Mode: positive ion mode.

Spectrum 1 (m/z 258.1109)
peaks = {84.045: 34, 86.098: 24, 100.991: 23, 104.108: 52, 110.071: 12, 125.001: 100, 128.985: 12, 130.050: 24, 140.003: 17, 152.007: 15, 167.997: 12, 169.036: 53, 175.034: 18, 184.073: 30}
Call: Best ion formula, uncertain: C8H21NO6P+. Class: Glycerophospholipids. This ion alone may not settle the call. Elutes at 0.3 min.
Peak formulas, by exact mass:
- m/z 84.045 C4H6NO+
- m/z 104.108 C5H14NO+
- m/z 125.001 C2H6O4P+
- m/z 130.050 C5H8NO3+

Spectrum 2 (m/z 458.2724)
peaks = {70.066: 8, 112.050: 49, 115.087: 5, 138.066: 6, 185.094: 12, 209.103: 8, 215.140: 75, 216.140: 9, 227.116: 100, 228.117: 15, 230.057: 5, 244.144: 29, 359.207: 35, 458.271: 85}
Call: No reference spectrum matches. No formula scored well. Fragments with one fitting formula: 112.050 C4H6N3O+, 70.066 C4H8N+. Elutes at 0.4 min.

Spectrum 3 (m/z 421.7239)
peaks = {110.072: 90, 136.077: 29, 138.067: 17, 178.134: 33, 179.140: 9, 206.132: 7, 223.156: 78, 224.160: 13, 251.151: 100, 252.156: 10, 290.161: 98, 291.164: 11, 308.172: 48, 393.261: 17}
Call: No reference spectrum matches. No formula scored well. Fragments with one fitting formula: 136.077 C8H10NO+, 110.072 C5H8N3+. Possible markers: 136.077 (tyrosine immonium), 110.072 (histidine immonium). Elutes at 3.2 min.

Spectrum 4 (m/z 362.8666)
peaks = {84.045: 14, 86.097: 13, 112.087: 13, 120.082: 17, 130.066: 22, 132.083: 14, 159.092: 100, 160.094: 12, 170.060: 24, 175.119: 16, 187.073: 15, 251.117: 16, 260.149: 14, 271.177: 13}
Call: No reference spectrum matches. No formula scored well. Fragments with one fitting formula: 159.092 C10H11N2+, 130.066 C9H8N+, 120.082 C8H10N+, 112.087 C5H10N3+, 86.097 C5H12N+, 84.045 C4H6NO+. Possible markers: 159.092 (tryptophan immonium), 130.066 (indole methylene), 120.082 (phenylalanine immonium). Elutes at 3.4 min.

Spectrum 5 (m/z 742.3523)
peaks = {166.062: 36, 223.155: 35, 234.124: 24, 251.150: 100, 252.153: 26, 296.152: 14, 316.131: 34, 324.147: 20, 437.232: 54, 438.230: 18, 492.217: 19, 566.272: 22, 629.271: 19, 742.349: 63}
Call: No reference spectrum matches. No formula scored well. Elutes at 3.4 min.

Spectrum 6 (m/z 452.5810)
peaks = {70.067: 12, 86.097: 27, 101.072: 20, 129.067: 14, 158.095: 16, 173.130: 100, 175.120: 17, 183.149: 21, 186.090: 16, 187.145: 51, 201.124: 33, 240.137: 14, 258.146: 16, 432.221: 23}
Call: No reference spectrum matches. No formula scored well. Fragments with one fitting formula: 173.130 C8H17N2O2+, 86.097 C5H12N+. Possible markers: 86.097 (leucine or isoleucine immonium). Elutes at 3.6 min.

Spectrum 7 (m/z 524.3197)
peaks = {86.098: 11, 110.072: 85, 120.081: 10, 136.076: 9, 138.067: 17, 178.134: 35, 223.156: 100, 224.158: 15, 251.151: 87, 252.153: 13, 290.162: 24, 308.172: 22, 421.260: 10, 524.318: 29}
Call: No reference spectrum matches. No formula scored well. Fragments with one fitting formula: 120.081 C8H10N+, 110.072 C5H8N3+. Possible markers: 110.072 (histidine immonium). Elutes at 3.6 min.

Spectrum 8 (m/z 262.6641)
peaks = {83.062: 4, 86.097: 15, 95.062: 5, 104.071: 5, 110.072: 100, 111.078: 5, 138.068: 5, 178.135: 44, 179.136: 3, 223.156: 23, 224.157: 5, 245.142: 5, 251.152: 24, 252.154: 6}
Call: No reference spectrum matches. No formula scored well. Elutes at 3.6 min.

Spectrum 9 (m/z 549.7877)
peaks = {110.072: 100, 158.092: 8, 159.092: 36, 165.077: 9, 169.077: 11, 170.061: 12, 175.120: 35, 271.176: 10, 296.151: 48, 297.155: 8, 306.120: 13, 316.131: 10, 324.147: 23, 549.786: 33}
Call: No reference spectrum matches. No formula scored well. Fragments with one fitting formula: 159.092 C10H11N2+, 110.072 C5H8N3+. Possible markers: 159.092 (tryptophan immonium), 110.072 (histidine immonium). Elutes at 3.7 min.

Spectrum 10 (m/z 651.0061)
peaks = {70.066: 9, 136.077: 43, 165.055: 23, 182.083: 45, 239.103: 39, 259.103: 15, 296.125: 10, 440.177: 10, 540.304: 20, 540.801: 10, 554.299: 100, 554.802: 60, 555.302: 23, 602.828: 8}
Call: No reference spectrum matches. No formula scored well. Fragments with one fitting formula: 136.077 C8H10NO+, 70.066 C4H8N+. Possible markers: 136.077 (tyrosine immonium). Elutes at 3.8 min.

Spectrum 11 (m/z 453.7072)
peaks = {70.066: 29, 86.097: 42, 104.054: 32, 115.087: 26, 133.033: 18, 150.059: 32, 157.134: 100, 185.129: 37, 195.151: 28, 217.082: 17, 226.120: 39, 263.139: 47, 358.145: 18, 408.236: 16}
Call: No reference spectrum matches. No formula scored well. Fragments with one fitting formula: 157.134 C8H17N2O+, 115.087 C5H11N2O+, 86.097 C5H12N+, 70.066 C4H8N+. Possible markers: 86.097 (leucine or isoleucine immonium), 70.066 (proline immonium). Elutes at 4.0 min.

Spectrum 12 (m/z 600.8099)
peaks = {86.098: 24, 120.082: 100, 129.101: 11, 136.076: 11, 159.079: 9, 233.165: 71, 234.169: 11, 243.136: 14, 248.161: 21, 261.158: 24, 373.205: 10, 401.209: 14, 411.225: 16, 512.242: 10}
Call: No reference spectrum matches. No formula scored well. Fragments with one fitting formula: 120.082 C8H10N+, 86.098 C5H12N+. Possible markers: 120.082 (phenylalanine immonium), 86.098 (leucine or isoleucine immonium). Elutes at 4.1 min.

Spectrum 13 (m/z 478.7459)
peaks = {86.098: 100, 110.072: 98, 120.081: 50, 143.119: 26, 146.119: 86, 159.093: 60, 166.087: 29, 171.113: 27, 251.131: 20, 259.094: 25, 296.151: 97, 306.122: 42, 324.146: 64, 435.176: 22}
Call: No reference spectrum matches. No formula scored well. Fragments with one fitting formula: 159.093 C10H11N2+, 146.119 C7H16NO2+, 143.119 C7H15N2O+, 120.081 C8H10N+. Possible markers: 159.093 (tryptophan immonium), 120.081 (phenylalanine immonium). Elutes at 4.3 min.

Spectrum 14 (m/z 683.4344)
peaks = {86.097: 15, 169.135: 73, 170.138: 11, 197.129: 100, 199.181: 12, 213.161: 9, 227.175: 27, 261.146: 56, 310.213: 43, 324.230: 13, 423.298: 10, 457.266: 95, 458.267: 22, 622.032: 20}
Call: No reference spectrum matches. No formula scored well. Fragments with one fitting formula: 169.135 C9H17N2O+, 86.097 C5H12N+. Elutes at 4.4 min.

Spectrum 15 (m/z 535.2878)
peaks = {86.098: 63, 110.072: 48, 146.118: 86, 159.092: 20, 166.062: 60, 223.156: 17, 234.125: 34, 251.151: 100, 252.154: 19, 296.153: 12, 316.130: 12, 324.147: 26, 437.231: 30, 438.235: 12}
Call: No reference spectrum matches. No formula scored well. Fragments with one fitting formula: 159.092 C10H11N2+, 86.098 C5H12N+. Possible markers: 159.092 (tryptophan immonium), 86.098 (leucine or isoleucine immonium). Elutes at 4.5 min.

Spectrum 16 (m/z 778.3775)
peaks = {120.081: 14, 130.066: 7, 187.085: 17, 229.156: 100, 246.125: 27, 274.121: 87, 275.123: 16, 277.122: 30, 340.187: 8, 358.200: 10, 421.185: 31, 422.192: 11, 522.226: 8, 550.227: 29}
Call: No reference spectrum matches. No formula scored well. Fragments with one fitting formula: 130.066 C9H8N+, 120.081 C8H10N+. Elutes at 4.7 min.

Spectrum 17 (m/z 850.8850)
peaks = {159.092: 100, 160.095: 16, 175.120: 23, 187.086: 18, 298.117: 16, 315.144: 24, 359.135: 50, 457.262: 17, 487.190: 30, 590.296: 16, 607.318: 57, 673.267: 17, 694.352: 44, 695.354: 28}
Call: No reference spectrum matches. No formula scored well. Fragments with one fitting formula: 159.092 C10H11N2+. Possible markers: 159.092 (tryptophan immonium). Elutes at 4.9 min.

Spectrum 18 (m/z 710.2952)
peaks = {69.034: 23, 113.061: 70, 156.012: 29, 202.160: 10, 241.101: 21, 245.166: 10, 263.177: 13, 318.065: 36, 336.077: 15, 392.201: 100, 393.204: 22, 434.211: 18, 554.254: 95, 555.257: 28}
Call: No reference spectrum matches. No formula scored well. Fragments with one fitting formula: 113.061 C6H9O2+, 69.034 C4H5O+. Elutes at 5.0 min.

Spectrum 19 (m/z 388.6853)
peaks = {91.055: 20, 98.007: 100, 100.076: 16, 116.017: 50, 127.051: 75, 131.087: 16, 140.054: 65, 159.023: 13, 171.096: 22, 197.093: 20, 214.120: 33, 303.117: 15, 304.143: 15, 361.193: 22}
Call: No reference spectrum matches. No formula scored well. Fragments with one fitting formula: 131.087 C10H11+, 127.051 C5H7N2O2+, 100.076 C5H10NO+, 91.055 C7H7+. Possible markers: 91.055 (benzyl or tropylium). Elutes at 5.8 min.

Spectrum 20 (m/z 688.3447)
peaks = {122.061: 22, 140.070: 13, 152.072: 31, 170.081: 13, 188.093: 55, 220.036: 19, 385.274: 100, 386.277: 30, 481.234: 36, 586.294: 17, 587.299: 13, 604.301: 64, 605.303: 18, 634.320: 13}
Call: [M+H]+ of C33H54NO12P; a weak lead is CCC=CCC=CCC=CCC=CCC=CCC=CCCC(=O)OC(CO)COP(=O)(O)OCCNCC1(O)OCC(O)C(O)C1O or something close to it. Elutes at 6.6 min.
Candidates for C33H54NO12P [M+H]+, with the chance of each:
- CCC=CCC=CCC=CCC=CCC=CCC=CCCC(=O)OC(CO)COP(=O)(O)OCCNCC1(O)OCC(O)C(O)C1O, p=0.37
- CCC=CCC=CCC=CCC=CCC=CCC=CCCC(=O)OCC(O)COP(=O)(O)OCCNCC1(O)OCC(O)C(O)C1O, p=0.33
- other, p=0.30
Peak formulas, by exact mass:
- m/z 122.061 C7H8NO+
- m/z 152.072 C8H10NO2+
- m/z 170.081 C8H12NO3+
- m/z 188.093 C8H14NO4+
- m/z 481.234 C24H35NO9+•
- m/z 586.294 C32H45NO7P+
- m/z 587.299 C29H48O10P+
- m/z 604.301 C29H49O11P+•
- m/z 634.320 C33H49NO9P+

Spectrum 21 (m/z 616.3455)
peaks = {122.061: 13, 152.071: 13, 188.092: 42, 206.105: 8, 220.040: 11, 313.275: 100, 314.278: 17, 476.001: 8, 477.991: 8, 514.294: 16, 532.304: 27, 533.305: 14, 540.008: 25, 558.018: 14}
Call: C27H55NO12P+; most likely C27H54NO12P as [M+H]+. No structure assigned. Elutes at 6.8 min.
Candidates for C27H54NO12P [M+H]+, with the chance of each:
- CCCCCCCCCCCCCCCC(=O)OCC(O)COP(=O)(O)OCCNCC1(O)OCC(O)C(O)C1O, p=0.41
- CCCCCCCCCCCCCCCC(=O)OC(CO)COP(=O)(O)OCCNCC1(O)OCC(O)C(O)C1O, p=0.13
- other, p=0.46
Peak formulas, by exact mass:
- m/z 122.061 C7H8NO+
- m/z 152.071 C8H10NO2+
- m/z 188.092 C8H14NO4+
- m/z 313.275 C19H37O3+
- m/z 514.294 C26H45NO7P+
- m/z 532.304 C26H47NO8P+

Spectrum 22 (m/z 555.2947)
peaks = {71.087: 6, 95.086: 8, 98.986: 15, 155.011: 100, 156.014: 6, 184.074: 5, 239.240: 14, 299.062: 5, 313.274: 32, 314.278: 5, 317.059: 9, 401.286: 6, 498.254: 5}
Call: Probably LPI 16:0, C25H49O12P, as [M+H-H2O]+. Elutes at 6.9 min.
Peak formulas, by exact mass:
- m/z 95.086 C7H11+
- m/z 155.011 C3H8O5P+
- m/z 313.274 C19H37O3+

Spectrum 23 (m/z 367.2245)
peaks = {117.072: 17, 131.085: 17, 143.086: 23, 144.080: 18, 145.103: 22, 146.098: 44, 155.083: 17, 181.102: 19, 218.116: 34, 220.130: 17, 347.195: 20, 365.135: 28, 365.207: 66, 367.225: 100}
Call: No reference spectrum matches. No formula scored well. Fragments with one fitting formula: 143.086 C11H11+. Elutes at 7.2 min.

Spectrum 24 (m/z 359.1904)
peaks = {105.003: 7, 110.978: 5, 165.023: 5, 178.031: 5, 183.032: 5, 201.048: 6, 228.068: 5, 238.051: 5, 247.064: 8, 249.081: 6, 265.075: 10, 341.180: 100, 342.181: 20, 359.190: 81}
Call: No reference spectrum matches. Candidate ion formulas, none certain: C18H31O5S+ (score 0.10, explains 58%). Losses from the precursor: H2O to 341.180. Elutes at 7.3 min.

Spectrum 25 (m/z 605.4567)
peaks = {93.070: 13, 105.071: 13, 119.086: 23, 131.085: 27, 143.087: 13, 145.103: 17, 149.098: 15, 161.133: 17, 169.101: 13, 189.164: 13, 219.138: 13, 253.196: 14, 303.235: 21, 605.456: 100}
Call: Best ion formula, uncertain: C40H61O4+. Elutes at 7.3 min.
Peak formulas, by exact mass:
- m/z 93.070 C7H9+
- m/z 105.071 C8H9+
- m/z 119.086 C9H11+
- m/z 143.087 C11H11+
- m/z 145.103 C11H13+
- m/z 149.098 C10H13O+
- m/z 161.133 C12H17+
- m/z 169.101 C13H13+
- m/z 189.164 C14H21+
- m/z 219.138 C14H19O2+
- m/z 253.196 C19H25+
- m/z 605.456 C40H61O4+ (precursor)

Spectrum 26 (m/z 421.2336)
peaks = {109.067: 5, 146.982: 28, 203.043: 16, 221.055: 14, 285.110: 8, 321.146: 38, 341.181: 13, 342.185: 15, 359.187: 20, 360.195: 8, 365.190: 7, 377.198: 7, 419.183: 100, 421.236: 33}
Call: Best ion formula, uncertain: C18H39NaO7P+. This spectrum alone may not be enough to confirm it. Elutes at 7.3 min.

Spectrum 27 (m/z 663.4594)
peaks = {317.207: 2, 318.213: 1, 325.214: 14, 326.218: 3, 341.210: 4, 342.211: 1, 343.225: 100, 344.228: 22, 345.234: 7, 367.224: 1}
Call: Best ion formula, uncertain: C40H64NaO6+. This scan alone may not settle the call. Elutes at 7.3 min.
Peak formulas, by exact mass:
- m/z 325.214 C20H30NaO2+
- m/z 343.225 C20H32NaO3+

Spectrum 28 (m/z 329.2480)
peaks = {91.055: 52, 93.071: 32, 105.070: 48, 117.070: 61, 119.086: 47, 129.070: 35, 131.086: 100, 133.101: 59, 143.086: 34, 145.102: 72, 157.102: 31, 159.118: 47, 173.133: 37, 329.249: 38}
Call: Probably FA 22:5;O, C22H34O3, as [M+H-H2O]+. Elutes at 7.4 min.
Peak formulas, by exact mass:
- m/z 91.055 C7H7+
- m/z 93.071 C7H9+
- m/z 105.070 C8H9+
- m/z 117.070 C9H9+
- m/z 119.086 C9H11+
- m/z 129.070 C10H9+
- m/z 131.086 C10H11+
- m/z 133.101 C10H13+
- m/z 143.086 C11H11+
- m/z 145.102 C11H13+
- m/z 157.102 C12H13+
- m/z 159.118 C12H15+
- m/z 173.133 C13H17+
- m/z 329.249 C22H33O2+ (precursor)

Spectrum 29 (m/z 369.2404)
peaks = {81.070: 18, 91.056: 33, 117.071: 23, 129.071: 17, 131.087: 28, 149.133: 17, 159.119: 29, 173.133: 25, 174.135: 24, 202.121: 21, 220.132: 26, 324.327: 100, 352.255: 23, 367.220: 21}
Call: Best ion formula, uncertain: C22H34NaO3+. Much of the strong signal is not assigned to this ion. Elutes at 7.4 min.

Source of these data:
Sample origin: Homo sapiens
Acquired on: maXis
This injection: clinical group: AIDS; extract: ethanol-water (9:1); method: C18 reverse phase, positive ESI, Bruker maXis Impact HD; material: blood plasma
Title: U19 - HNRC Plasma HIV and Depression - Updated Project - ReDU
